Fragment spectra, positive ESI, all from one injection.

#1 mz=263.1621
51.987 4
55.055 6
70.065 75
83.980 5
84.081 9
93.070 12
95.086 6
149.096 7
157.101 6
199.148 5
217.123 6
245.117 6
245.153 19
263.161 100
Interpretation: Precursor loses H2O to 245.153. Low-mass fragments fit 95.086 C7H11+, 93.070 C7H9+, 84.081 C5H10N+, 70.065 C4H8N+, 55.055 C4H7+. Often a marker: 70.065 (proline immonium); isomers are possible. Formula: undetermined. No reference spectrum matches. RT = 3.0 min

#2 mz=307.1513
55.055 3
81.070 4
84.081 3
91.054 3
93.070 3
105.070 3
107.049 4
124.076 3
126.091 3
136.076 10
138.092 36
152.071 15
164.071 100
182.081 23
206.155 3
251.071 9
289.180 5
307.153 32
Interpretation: Ion formula probably C15H24NaO5+. This scan alone may not settle the call. Much of the strong signal is not assigned to this ion. RT = 3.0 min

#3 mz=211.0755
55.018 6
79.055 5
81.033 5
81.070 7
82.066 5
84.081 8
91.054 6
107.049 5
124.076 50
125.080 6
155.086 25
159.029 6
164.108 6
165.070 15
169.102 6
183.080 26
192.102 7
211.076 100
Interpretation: Precursor loses CO to 183.080, CH2O2 to 165.070. Low-mass fragments fit 164.108 C10H14NO+, 155.086 C12H11+, 91.054 C7H7+, 84.081 C5H10N+, 82.066 C5H8N+, 79.055 C6H7+. Often a marker: 84.081 (lysine or pipecolate immonium); isomers are possible. Formula: undetermined. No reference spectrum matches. RT = 3.0 min

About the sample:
Organism or sample type: Mus musculus
Instrument: Q Exactive
Study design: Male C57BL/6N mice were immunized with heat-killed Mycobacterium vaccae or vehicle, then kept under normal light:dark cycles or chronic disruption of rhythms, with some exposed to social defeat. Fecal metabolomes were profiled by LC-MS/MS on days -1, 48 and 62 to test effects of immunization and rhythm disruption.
Run details: latitude and longitude as deposited: 40.10 N, 107.25 W; strain: C57BL/6N; treatment: vehicle (borate-buffered saline); time: day 62; social defeat: SD; method: C18 reverse phase, positive mode, Q Exactive; setting: chronic disruption of rhythms; material: feces
Dataset: ONR Primary - Stool
Keywords: GNPS, stool, sleep, metabolomics
